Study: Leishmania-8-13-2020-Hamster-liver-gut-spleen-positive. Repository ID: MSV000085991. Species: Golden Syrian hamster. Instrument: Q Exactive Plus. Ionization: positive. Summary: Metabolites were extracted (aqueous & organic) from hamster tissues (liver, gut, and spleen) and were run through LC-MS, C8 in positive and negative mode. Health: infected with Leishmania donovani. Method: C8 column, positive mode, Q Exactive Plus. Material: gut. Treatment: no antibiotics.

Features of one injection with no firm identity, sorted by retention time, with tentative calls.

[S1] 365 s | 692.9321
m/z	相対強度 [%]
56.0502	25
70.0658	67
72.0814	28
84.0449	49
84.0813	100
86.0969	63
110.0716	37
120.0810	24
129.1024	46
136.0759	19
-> Fragments with one fitting formula: 110.0716 C5H8N3+, 86.0969 C5H12N+, 84.0813 C5H10N+, 84.0449 C4H6NO+, 70.0658 C4H8N+. Possible markers: 110.0716 (histidine immonium), 86.0969 (leucine or isoleucine immonium), 84.0813 (lysine or pipecolate immonium).

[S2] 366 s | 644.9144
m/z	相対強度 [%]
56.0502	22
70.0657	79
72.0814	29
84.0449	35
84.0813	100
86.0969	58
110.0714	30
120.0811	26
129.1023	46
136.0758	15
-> Fragments with one fitting formula: 110.0714 C5H8N3+, 86.0969 C5H12N+, 84.0813 C5H10N+, 84.0449 C4H6NO+, 70.0657 C4H8N+. Possible markers: 110.0714 (histidine immonium), 86.0969 (leucine or isoleucine immonium), 84.0813 (lysine or pipecolate immonium).

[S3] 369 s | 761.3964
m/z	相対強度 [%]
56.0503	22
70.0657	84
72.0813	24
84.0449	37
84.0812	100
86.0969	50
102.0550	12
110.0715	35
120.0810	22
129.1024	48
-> Fragments with one fitting formula: 110.0715 C5H8N3+, 86.0969 C5H12N+, 84.0812 C5H10N+, 84.0449 C4H6NO+, 70.0657 C4H8N+. Possible markers: 110.0715 (histidine immonium), 86.0969 (leucine or isoleucine immonium), 84.0812 (lysine or pipecolate immonium).
